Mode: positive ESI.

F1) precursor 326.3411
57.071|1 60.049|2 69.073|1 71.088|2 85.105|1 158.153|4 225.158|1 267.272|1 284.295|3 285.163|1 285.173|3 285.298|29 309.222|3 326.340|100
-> Ion formula C21H44NO+; adduct and structure open. It comes off at 204 s.

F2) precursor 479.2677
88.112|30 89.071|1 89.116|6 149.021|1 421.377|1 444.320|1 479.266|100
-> Ion formula probably C28H41NaO3P+. This ion alone may not settle the call. It comes off at 226 s.

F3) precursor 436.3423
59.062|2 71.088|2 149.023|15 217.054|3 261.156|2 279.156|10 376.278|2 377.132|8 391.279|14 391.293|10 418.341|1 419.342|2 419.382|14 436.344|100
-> Ion C26H46NO4+, likely [M+NH4]+ of C26H42O4; structure open. It comes off at 233 s.

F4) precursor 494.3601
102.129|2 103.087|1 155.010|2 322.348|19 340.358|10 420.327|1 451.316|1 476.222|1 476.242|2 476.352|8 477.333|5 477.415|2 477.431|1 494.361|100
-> Likely the lipid LPE O-20:1 (C25H52NO6P, [M+H]+). (p = 0.88). It comes off at 231 s.
Peak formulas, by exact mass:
  m/z 494.361 C25H53NO6P+ (precursor)
  m/z 477.333 C25H50O6P+ (loss of NH3)
  m/z 476.352 C25H51NO5P+ (loss of H2O)
  m/z 451.316 C23H48O6P+ (loss of C2H5N)
  m/z 420.327 C22H47NO4P+ (loss of C3H6O2)
  m/z 340.358 C22H46NO+
  m/z 322.348 C22H44N+
  m/z 155.010 C3H8O5P+
  m/z 102.129 C6H16N+

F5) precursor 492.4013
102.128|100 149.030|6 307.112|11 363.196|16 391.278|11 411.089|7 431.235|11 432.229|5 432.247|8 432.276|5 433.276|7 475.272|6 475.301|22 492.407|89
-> Ion formula probably C30H54NO4+. A better scan would help confirm this. (p = 0.80). It comes off at 203 s.

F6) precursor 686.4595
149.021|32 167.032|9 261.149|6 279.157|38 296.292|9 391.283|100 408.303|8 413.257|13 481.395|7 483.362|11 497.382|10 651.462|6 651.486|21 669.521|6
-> Ion formula probably C40H64NO8+. This ion alone may not settle the call. (p = 0.67). It comes off at 234 s.
Peak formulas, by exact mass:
  m/z 497.382 C29H53O6+
  m/z 391.283 C24H39O4+
  m/z 261.149 C16H21O3+

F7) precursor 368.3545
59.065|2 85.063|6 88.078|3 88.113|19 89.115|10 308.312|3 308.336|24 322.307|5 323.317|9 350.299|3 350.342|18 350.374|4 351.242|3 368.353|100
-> Losses from the precursor: C2H4O2 to 308.336. Small ions: 88.113 C5H14N+. No confident formula. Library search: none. It comes off at 205 s.

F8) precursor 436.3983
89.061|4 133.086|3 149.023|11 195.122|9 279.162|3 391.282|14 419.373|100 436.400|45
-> Ion C24H54NO5+, likely [M+NH4]+ of C24H50O5; structure open. (p = 0.73). It comes off at 221 s.
Structure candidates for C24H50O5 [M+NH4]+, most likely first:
  2-[2-[2-(2-hexadecoxyethoxy)ethoxy]ethoxy]ethanol, CCCCCCCCCCCCCCCCOCCOCCOCCOCCO, p=38%
  not listed, p=62%
Peak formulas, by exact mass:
  m/z 436.400 C24H54NO5+ (precursor)
  m/z 419.373 C24H51O5+ (loss of NH3)
  m/z 195.122 C8H19O5+

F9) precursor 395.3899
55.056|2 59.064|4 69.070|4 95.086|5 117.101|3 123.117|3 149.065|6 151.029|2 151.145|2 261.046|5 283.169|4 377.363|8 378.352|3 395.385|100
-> Small ions: 123.117 C9H15+, 95.086 C7H11+, 69.070 C5H9+. No confident formula. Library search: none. It comes off at 228 s.

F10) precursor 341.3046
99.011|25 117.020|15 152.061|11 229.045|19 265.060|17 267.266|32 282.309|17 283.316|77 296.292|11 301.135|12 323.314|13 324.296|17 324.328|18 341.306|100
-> Ion formula probably C21H41O3+. It comes off at 210 s.

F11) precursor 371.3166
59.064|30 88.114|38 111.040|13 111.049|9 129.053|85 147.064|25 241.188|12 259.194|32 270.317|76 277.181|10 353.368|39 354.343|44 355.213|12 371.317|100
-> Ion C22H43O4+, likely [M+H]+ of C22H42O4; structure open. It comes off at 203 s.

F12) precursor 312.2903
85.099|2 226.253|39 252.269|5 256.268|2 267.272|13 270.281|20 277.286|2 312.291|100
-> Ion formula probably C19H38NO2+. (p = 0.75). It comes off at 212 s.
Peak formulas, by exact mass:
  m/z 312.291 C19H38NO2+ (precursor)
  m/z 270.281 C17H36NO+ (loss of C2H2O)
  m/z 252.269 C17H34N+ (loss of C2H4O2)
  m/z 226.253 C15H32N+ (loss of C4H6O2)

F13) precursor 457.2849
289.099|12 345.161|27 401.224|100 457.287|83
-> Ion C28H42O3P+, likely [M+H]+ of C28H41O3P; structure open. (p = 0.71). It comes off at 225 s.
Structure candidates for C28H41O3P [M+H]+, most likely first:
  CC(C)(C)c1cc(C(C)(C)C)c2op(O)oc3c(C(C)(C)C)cc(C(C)(C)C)cc3c2c1, p=27%
  not listed, p=73%
Peak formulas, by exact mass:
  m/z 457.287 C28H42O3P+ (precursor)
  m/z 401.224 C24H34O3P+ (loss of C4H8)
  m/z 345.161 C20H26O3P+
  m/z 289.099 C16H18O3P+

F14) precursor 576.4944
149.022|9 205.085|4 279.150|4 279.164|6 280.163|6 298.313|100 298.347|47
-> Ion formula probably C36H66NO4+. A better scan would help confirm this. (p = 0.71). It comes off at 226 s.
Peak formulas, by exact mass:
  m/z 298.347 C20H44N+
  m/z 298.313 C19H40NO+

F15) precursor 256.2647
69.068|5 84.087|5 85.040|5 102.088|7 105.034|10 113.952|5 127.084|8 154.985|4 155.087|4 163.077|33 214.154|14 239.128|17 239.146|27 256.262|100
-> Ion formula probably C16H34NO+. The call may need more than this one scan. It comes off at 227 s.

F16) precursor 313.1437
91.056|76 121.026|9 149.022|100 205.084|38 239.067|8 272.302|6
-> Ion formula C19H21O4+; adduct and structure open. A better scan would help confirm this. It comes off at 233 s.

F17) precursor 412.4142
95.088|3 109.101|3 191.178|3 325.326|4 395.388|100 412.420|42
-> Ion C26H54NO2+, likely [M+NH4]+ of C26H50O2; structure open. Class: Fatty Acyls. (p = 0.80). It comes off at 228 s.
Peak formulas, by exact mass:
  m/z 395.388 C26H51O2+ (loss of NH3)

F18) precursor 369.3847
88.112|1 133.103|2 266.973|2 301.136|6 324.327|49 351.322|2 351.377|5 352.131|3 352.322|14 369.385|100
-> Losses from the precursor: C2H7N to 324.327. Tentative formulas, best first: C23H49N2O+ (36% of fragment height). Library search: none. It comes off at 228 s.

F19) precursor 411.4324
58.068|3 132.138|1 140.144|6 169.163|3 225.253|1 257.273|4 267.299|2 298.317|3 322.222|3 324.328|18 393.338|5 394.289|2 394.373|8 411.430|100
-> Small ions: 140.144 C9H18N+, 132.138 C7H18NO+. No confident formula. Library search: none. It comes off at 208 s.

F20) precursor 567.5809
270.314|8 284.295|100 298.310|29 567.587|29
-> Ion formula probably C36H75N2O2+. (p = 0.69). It comes off at 208 s.
Peak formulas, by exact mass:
  m/z 567.587 C36H75N2O2+ (precursor)
  m/z 298.310 C19H40NO+
  m/z 284.295 C18H38NO+
  m/z 270.314 C18H40N+

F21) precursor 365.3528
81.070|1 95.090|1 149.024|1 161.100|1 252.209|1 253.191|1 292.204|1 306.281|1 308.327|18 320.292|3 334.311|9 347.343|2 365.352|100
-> Losses from the precursor: H2O to 347.343, CH5N to 334.311. No confident formula. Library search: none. It comes off at 205 s.

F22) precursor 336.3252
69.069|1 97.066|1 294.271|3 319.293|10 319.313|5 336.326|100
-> Ion formula probably C22H42NO+. This ion alone may not settle the call. It comes off at 205 s.

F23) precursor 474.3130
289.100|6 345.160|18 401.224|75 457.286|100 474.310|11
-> Ion formula probably C28H45NO3P+. This ion alone may not settle the call. (p = 0.65). It comes off at 226 s.
Peak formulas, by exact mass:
  m/z 474.310 C28H45NO3P+ (precursor)
  m/z 457.286 C28H42O3P+ (loss of NH3)
  m/z 401.224 C24H34O3P+ (loss of C4H11N)
  m/z 345.160 C20H26O3P+
  m/z 289.100 C16H18O3P+

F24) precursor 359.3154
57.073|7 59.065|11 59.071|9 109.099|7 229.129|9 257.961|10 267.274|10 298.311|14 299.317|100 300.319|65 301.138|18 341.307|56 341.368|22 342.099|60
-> Ion formula C21H43O4+; adduct and structure open. It comes off at 213 s.

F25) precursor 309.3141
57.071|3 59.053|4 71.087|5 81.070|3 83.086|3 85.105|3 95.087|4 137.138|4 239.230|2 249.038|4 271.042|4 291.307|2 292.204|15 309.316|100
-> Ion formula probably C21H41O+. This ion alone may not settle the call. It comes off at 235 s.

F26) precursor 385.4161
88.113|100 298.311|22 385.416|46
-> Small ions: 88.113 C5H14N+. Tentative formulas, best first: C24H53N2O+ (76% of fragment height). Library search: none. It comes off at 215 s.

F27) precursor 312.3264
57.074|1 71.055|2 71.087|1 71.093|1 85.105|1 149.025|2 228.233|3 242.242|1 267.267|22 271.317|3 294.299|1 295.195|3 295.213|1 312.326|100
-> Ion formula probably C20H42NO+. The call may need more than this one scan. (p = 0.75). It comes off at 202 s.
Structure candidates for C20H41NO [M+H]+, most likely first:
  Palmitamide, N-isobutyl-, CCCCCCCCCCCCCCCC(=O)NCC(C)C, p=7%
  N-butylhexadecanamide, CCCCCCCCCCCCCCCC(=O)NCCCC, p=4%
  not listed, p=89%
Peak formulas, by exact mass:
  m/z 312.326 C20H42NO+ (precursor)
  m/z 267.267 C18H35O+ (loss of C2H7N)
  m/z 228.233 C14H30NO+ (loss of C6H12)

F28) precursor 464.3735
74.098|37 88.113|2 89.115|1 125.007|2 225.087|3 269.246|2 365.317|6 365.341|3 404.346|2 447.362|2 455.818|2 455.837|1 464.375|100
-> Ion formula probably C28H50NO4+. A better scan would help confirm this. (p = 0.73). It comes off at 234 s.
Peak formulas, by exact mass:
  m/z 464.375 C28H50NO4+ (precursor)
  m/z 365.341 C24H45O2+ (loss of C4H5NO2)
  m/z 269.246 C17H33O2+
  m/z 88.113 C5H14N+
  m/z 74.098 C4H12N+

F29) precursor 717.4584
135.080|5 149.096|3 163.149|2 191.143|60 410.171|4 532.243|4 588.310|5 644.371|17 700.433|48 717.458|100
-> Tentatively Antioxidant TH-1790, Cc1cc(C(C)(C)C)c(O)c(C)c1Cn1c(=O)n(Cc2c(C)cc(C(C)(C)C)c(O)c2C)c(=O)n(Cc2c(C)cc(C(C)(C)C)c(O)c2C)c1=O (C42H57N3O6, [M+NH4]+). Class: Benzene and substituted derivatives. (p = 0.65). It comes off at 229 s.
Structure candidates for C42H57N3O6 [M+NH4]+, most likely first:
  Antioxidant TH-1790, Cc1cc(C(C)(C)C)c(O)c(C)c1Cn1c(=O)n(Cc2c(C)cc(C(C)(C)C)c(O)c2C)c(=O)n(Cc2c(C)cc(C(C)(C)C)c(O)c2C)c1=O, p=65%
  not listed, p=35%
Peak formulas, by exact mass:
  m/z 717.458 C42H61N4O6+ (precursor)
  m/z 700.433 C42H58N3O6+ (loss of NH3)
  m/z 644.371 C38H50N3O6+ (loss of C4H11N)
  m/z 588.310 C34H42N3O6+
  m/z 532.243 C30H34N3O6+
  m/z 410.171 C22H24N3O5+
  m/z 191.143 C13H19O+
  m/z 149.096 C10H13O+
  m/z 135.080 C9H11O+

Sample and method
Sample origin: Mus musculus
This injection: treatment: high-fat diet plus streptozotocin; material: dorsal root ganglia; strain: C57BL/6; time: 16 weeks of age
Project: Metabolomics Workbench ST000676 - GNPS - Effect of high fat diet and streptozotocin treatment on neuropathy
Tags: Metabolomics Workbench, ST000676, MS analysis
